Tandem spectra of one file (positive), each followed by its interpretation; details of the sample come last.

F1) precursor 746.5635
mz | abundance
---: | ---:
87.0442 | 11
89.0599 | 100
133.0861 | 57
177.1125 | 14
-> Tentative composition C37H80NO13+. Confidence 0.66. tR 7.2 min.
Peak formulas, by exact mass: 87.0442 C4H7O2+; 89.0599 C4H9O2+; 133.0861 C6H13O3+; 177.1125 C8H17O4+
Ranked candidates for C37H76O13 [M+NH4]+: 0.16 CCCCCCCCCCCCCOCCOCCOCCOCCOCCOCCOCCOCCOCCOCCOCCOCCO; 0.06 CCCCCCCCCCCC(C)OCCOCCOCCOCCOCCOCCOCCOCCOCCOCCOCCOCCO (in silico); 0.78 none of these

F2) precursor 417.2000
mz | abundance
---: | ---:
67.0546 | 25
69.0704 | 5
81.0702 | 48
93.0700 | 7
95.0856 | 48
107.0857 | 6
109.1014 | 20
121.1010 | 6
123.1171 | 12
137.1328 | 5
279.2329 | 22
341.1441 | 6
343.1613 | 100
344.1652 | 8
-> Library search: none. Formula: undetermined. Fragments with one fitting formula: 123.1171 C9H15+, 121.1010 C9H13+, 109.1014 C8H13+, 107.0857 C8H11+, 95.0856 C7H11+, 93.0700 C7H9+, 81.0702 C6H9+, 67.0546 C5H7+. tR 7.4 min.

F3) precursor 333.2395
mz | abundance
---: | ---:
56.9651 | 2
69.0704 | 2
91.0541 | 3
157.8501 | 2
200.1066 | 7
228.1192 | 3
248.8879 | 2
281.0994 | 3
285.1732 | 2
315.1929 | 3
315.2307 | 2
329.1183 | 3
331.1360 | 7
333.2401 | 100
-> Ion formula C19H34NaO3+; adduct and structure open. This ion alone may not settle the call. tR 7.0 min.

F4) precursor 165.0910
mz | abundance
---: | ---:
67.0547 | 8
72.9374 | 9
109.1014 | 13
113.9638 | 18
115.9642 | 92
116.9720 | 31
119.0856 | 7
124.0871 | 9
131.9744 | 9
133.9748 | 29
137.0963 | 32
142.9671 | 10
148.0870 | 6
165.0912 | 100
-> Tentative composition C10H13O2+. Some main peaks are unassigned, so the spectrum may be mixed. tR 7.2 min.

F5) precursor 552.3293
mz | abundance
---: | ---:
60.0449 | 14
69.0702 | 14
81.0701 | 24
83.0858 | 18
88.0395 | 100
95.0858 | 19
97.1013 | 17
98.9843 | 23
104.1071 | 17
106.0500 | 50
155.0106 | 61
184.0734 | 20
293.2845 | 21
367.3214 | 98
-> A weak lead: LPS 20:1, C26H50NO9P, [M+H]+. Confidence 0.59. tR 7.1 min.
Peak formulas, by exact mass: 60.0449 C2H6NO+; 69.0702 C5H9+; 81.0701 C6H9+; 83.0858 C6H11+; 88.0395 C3H6NO2+; 95.0858 C7H11+; 97.1013 C7H13+; 98.9843 H4O4P+; 104.1071 C5H14NO+; 106.0500 C3H8NO3+; 155.0106 C3H8O5P+; 184.0734 C5H15NO4P+; 293.2845 C20H37O+; 367.3214 C23H43O3+

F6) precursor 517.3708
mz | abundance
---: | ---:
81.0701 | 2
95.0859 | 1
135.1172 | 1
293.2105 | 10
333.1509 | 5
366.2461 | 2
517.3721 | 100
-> Ion formula C26H54NaO8+; adduct and structure open. This ion alone may not settle the call. tR 7.0 min.

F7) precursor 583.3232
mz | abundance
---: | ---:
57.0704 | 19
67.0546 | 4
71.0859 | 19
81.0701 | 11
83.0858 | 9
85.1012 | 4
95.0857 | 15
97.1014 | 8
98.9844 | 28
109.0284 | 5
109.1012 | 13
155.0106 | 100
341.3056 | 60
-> Likely the lipid LPI 18:0 (C27H53O12P, [M+H-H2O]+). Confidence 0.82. tR 7.0 min.
Peak formulas, by exact mass: 57.0704 C4H9+; 67.0546 C5H7+; 71.0859 C5H11+; 81.0701 C6H9+; 83.0858 C6H11+; 85.1012 C6H13+; 95.0857 C7H11+; 97.1014 C7H13+; 98.9844 H4O4P+; 109.0284 C6H5O2+; 109.1012 C8H13+; 155.0106 C3H8O5P+; 341.3056 C21H41O3+

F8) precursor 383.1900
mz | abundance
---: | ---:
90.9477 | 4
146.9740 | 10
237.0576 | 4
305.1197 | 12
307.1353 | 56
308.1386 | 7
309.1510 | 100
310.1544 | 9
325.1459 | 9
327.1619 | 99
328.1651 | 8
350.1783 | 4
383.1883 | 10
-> Likely iron adduct ion: FeC14H37N3O3S+. Confidence 0.61. tR 7.1 min.

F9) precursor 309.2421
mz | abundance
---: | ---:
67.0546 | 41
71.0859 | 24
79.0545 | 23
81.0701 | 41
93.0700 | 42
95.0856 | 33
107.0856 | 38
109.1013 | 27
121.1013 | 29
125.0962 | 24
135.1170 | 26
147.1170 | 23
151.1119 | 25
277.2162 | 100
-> A weak lead: FA 18:3;O methyl ester, C19H32O3, [M+H]+. Confidence 0.64. tR 7.4 min.
Peak formulas, by exact mass: 67.0546 C5H7+; 71.0859 C5H11+; 79.0545 C6H7+; 81.0701 C6H9+; 93.0700 C7H9+; 95.0856 C7H11+; 107.0856 C8H11+; 109.1013 C8H13+; 121.1013 C9H13+; 125.0962 C8H13O+; 135.1170 C10H15+; 147.1170 C11H15+; 151.1119 C10H15O+; 277.2162 C18H29O2+ (loss of CH4O)

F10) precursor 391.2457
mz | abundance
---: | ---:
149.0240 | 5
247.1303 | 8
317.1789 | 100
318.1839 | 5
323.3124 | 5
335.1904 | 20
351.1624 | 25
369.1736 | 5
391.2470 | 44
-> Tentative composition C21H36NaO5+. This ion alone may not settle the call. Some main peaks are unassigned, so the spectrum may be mixed. tR 7.0 min.

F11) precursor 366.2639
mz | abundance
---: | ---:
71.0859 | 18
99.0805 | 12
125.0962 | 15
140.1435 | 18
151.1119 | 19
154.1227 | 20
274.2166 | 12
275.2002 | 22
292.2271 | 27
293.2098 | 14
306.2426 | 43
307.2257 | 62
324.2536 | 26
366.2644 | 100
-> Ion formula C21H36NO4+; adduct and structure open. Confidence 0.99. tR 7.0 min.
Peak formulas, by exact mass: 71.0859 C5H11+; 99.0805 C6H11O+; 125.0962 C8H13O+; 140.1435 C9H18N+; 151.1119 C10H15O+; 154.1227 C9H16NO+; 274.2166 C18H28NO+ (loss of C3H8O3); 275.2002 C18H27O2+ (loss of C3H9NO2); 292.2271 C18H30NO2+ (loss of C3H6O2); 306.2426 C19H32NO2+ (loss of C2H4O2); 324.2536 C19H34NO3+ (loss of C2H2O); 366.2644 precursor

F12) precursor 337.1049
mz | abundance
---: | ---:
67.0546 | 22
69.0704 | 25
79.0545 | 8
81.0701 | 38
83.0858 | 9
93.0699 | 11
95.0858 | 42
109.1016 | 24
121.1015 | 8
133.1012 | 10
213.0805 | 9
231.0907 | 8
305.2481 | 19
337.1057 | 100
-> C18H18NaO5+; most likely C18H18O5 as [M+Na]+. No structure assigned. Confidence 0.74. tR 7.3 min.
Peak formulas, by exact mass: 67.0546 C5H7+; 69.0704 C5H9+; 79.0545 C6H7+; 81.0701 C6H9+; 83.0858 C6H11+; 93.0699 C7H9+; 95.0858 C7H11+; 109.1016 C8H13+; 121.1015 C9H13+; 133.1012 C10H13+; 337.1057 precursor

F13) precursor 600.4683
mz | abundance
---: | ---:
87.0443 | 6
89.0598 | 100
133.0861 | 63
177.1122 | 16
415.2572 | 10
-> [M+NH4]+ of C30H62O10; probably Polidocanol, CCCCCCCCCCCCOCCOCCOCCOCCOCCOCCOCCOCCOCCO or a near isomer. Class: Organooxygen compounds. Confidence 0.86. tR 6.9 min.
Peak formulas, by exact mass: 87.0443 C4H7O2+; 89.0598 C4H9O2+; 133.0861 C6H13O3+; 177.1122 C8H17O4+
Ranked candidates for C30H62O10 [M+NH4]+: 0.86 Polidocanol, CCCCCCCCCCCCOCCOCCOCCOCCOCCOCCOCCOCCOCCO; 0.14 none of these

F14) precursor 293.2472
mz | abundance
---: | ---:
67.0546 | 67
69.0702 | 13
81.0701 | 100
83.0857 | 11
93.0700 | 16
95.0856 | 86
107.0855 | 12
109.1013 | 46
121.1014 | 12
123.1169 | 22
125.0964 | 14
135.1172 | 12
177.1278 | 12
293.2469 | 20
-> A weak lead: FA 18:3 methyl ester, C19H32O2, [M+H]+. Confidence 0.59. tR 7.2 min.
Peak formulas, by exact mass: 67.0546 C5H7+; 69.0702 C5H9+; 81.0701 C6H9+; 83.0857 C6H11+; 93.0700 C7H9+; 95.0856 C7H11+; 107.0855 C8H11+; 109.1013 C8H13+; 121.1014 C9H13+; 123.1169 C9H15+; 125.0964 C8H13O+; 135.1172 C10H15+; 177.1278 C12H17O+; 293.2469 precursor

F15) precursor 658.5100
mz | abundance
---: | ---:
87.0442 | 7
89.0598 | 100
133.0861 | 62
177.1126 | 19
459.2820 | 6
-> C33H72NO11+; most likely C33H68O11 as [M+NH4]+. No structure assigned. Class: Organooxygen compounds. Confidence 0.78. tR 7.3 min.
Peak formulas, by exact mass: 87.0442 C4H7O2+; 89.0598 C4H9O2+; 133.0861 C6H13O3+; 177.1126 C8H17O4+; 459.2820 C20H43O11+
Ranked candidates for C33H68O11 [M+NH4]+: 0.23 C13-Alcohol-10-ethoxylate, CCCCCCCCCCCCCOCCOCCOCCOCCOCCOCCOCCOCCOCCOCCO; 0.20 CCCCCCCCCCCC(C)OCCOCCOCCOCCOCCOCCOCCOCCOCCOCCO; 0.05 CC(C)CCCCCCCCCCOCCOCCOCCOCCOCCOCCOCCOCCOCCOCCO; 0.52 none of these

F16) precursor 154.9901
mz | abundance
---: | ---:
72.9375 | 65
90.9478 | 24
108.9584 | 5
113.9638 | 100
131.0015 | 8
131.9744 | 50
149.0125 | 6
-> Likely inorganic or metal-containing ion. Confidence 0.80. tR 7.1 min.

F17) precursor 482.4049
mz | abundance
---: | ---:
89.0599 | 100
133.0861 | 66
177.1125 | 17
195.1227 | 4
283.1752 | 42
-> C25H56NO7+; most likely C25H52O7 as [M+NH4]+. No structure assigned. Class: Organooxygen compounds. Confidence 0.89. tR 7.4 min.
Peak formulas, by exact mass: 195.1227 C8H19O5+; 283.1752 C12H27O7+
Ranked candidates for C25H52O7 [M+NH4]+: 0.27 CCCCCCCCCCCCCOCCOCCOCCOCCOCCOCCO; 0.08 CCCCCCCCCCCC(C)OCCOCCOCCOCCOCCOCCO (in silico); 0.65 none of these

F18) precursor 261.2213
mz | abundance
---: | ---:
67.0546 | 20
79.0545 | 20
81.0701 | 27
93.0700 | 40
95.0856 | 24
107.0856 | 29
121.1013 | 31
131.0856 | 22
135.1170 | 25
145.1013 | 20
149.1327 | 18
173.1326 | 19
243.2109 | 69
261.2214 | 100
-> A weak lead: FA 18:3, C18H30O2, [M+H-H2O]+. Confidence 0.54. tR 7.3 min.
Peak formulas, by exact mass: 67.0546 C5H7+; 79.0545 C6H7+; 81.0701 C6H9+; 93.0700 C7H9+; 95.0856 C7H11+; 107.0856 C8H11+; 121.1013 C9H13+; 131.0856 C10H11+; 135.1170 C10H15+; 145.1013 C11H13+; 149.1327 C11H17+; 173.1326 C13H17+ (loss of C5H12O); 243.2109 C18H27+ (loss of H2O); 261.2214 precursor

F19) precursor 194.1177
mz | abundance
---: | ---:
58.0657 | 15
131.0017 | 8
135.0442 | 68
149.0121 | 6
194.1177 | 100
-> [M]+ of C11H16NO2; best candidate, uncertain: (4-carboxyphenyl)methyl-trimethylazanium, C[N+](C)(C)Cc1ccc(C(=O)O)cc1. Confidence 0.55. tR 7.1 min.
Peak formulas, by exact mass: 58.0657 C3H8N+; 135.0442 C8H7O2+ (loss of C3H9N); 194.1177 precursor
Ranked candidates for C11H16NO2 [M]+: 0.55 (4-carboxyphenyl)methyl-trimethylazanium, C[N+](C)(C)Cc1ccc(C(=O)O)cc1; 0.06 (3-carboxyphenyl)methyl-trimethylazanium, C[N+](C)(C)Cc1cccc(C(=O)O)c1; 0.39 none of these

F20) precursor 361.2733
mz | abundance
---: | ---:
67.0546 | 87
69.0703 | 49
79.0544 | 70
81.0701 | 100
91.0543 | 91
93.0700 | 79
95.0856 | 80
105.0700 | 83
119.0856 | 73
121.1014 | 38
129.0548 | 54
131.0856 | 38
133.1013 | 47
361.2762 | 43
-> Likely the lipid MG 20:4 (C23H38O4, [M+H-H2O]+). Confidence 0.70. tR 7.3 min.
Peak formulas, by exact mass: 67.0546 C5H7+; 69.0703 C5H9+; 79.0544 C6H7+; 81.0701 C6H9+; 91.0543 C7H7+; 93.0700 C7H9+; 95.0856 C7H11+; 105.0700 C8H9+; 119.0856 C9H11+; 121.1014 C9H13+; 129.0548 C6H9O3+; 131.0856 C10H11+; 133.1013 C10H13+; 361.2762 precursor

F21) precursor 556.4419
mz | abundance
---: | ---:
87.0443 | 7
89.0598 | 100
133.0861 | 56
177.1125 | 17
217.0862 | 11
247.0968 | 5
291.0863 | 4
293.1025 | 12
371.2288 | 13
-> [M+NH4]+ of C28H58O9; probably Octaethylene glycol monododecyl ether, CCCCCCCCCCCCOCCOCCOCCOCCOCCOCCOCCOCCO or a near isomer. Class: Organooxygen compounds. Confidence 0.73. tR 7.0 min.
Peak formulas, by exact mass: 87.0443 C4H7O2+; 89.0598 C4H9O2+; 133.0861 C6H13O3+; 177.1125 C8H17O4+; 371.2288 C16H35O9+
Ranked candidates for C28H58O9 [M+NH4]+: 0.73 Octaethylene glycol monododecyl ether, CCCCCCCCCCCCOCCOCCOCCOCCOCCOCCOCCOCCO; 0.27 none of these

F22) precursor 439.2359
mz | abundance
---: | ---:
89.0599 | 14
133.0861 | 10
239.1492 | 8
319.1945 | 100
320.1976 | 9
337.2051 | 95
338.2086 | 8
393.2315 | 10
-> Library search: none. Formula candidates: C20H39O8S+ 0.49. Fragments with one fitting formula: 133.0861 C6H13O3+, 89.0599 C4H9O2+. tR 7.4 min.

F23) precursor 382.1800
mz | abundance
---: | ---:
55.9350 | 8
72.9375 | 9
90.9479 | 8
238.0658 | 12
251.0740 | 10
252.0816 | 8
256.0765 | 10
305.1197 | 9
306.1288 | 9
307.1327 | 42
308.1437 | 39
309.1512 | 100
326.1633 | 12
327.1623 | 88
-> Likely iron adduct ion: FeC16H37NO3Cl+. Confidence 0.69. tR 7.2 min.

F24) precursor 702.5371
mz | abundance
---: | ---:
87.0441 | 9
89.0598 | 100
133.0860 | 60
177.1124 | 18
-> Tentative composition C35H76NO12+. Confidence 0.58. tR 7.3 min.
Peak formulas, by exact mass: 87.0441 C4H7O2+; 89.0598 C4H9O2+; 133.0860 C6H13O3+; 177.1124 C8H17O4+
Ranked candidates for C35H72O12 [M+NH4]+: 0.41 CCCCCCCCCCCCCOCCOCCOCCOCCOCCOCCOCCOCCOCCOCCOCCO; 0.59 none of these

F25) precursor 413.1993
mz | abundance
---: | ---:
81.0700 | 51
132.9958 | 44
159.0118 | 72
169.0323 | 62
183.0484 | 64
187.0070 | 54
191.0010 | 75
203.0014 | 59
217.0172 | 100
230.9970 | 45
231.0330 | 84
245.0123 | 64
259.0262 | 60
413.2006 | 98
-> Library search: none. Formula candidates: C21H33O6S+ 0.25. Fragments with one fitting formula: 81.0700 C6H9+. tR 7.3 min.

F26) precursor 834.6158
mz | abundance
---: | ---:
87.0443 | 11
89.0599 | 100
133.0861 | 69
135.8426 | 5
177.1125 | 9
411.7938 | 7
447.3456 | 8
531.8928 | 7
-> [M+NH4]+ of C41H84O15; a weak lead is CCCCCCCCCCCCCOCCOCCOCCOCCOCCOCCOCCOCCOCCOCCOCCOCCOCCOCCO or something close to it. Confidence 0.67. tR 7.2 min.
Peak formulas, by exact mass: 87.0443 C4H7O2+; 89.0599 C4H9O2+; 133.0861 C6H13O3+; 177.1125 C8H17O4+
Ranked candidates for C41H84O15 [M+NH4]+: 0.67 CCCCCCCCCCCCCOCCOCCOCCOCCOCCOCCOCCOCCOCCOCCOCCOCCOCCOCCO; 0.33 none of these

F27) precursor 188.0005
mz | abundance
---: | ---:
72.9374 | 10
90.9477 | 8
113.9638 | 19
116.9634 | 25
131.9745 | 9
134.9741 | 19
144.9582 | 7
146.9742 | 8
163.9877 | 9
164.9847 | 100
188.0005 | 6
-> Likely inorganic or metal-containing ion. Confidence 0.80. tR 7.1 min.

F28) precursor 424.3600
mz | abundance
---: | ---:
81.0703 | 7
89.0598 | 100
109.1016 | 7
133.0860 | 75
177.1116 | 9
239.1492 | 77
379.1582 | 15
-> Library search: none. Formula: undetermined. Fragments with one fitting formula: 133.0860 C6H13O3+, 109.1016 C8H13+, 89.0598 C4H9O2+, 81.0703 C6H9+. Often a marker: 133.0860 (polyethylene glycol unit), 89.0598 (polyethylene glycol unit); isomers are possible. tR 7.0 min.

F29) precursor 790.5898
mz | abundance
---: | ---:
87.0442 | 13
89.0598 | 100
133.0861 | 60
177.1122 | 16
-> Tentative composition C39H84NO14+. Confidence 0.58. tR 7.2 min.
Peak formulas, by exact mass: 87.0442 C4H7O2+; 89.0598 C4H9O2+; 133.0861 C6H13O3+; 177.1122 C8H17O4+
Ranked candidates for C39H80O14 [M+NH4]+: 0.47 CCCCCCCCCCCCCOCCOCCOCCOCCOCCOCCOCCOCCOCCOCCOCCOCCOCCO; 0.53 none of these

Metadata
Source: Mus musculus
Instrument: Q Exactive
Study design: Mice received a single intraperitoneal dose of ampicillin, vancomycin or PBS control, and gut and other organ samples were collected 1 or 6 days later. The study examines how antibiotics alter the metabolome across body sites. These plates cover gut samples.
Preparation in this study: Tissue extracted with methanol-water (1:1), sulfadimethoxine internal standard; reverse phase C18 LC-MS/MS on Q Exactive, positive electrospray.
Extract: methanol-water (1:1)
Material: ileum
Method: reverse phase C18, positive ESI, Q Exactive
Dataset: ABX 3D Mouse Plates 1-16
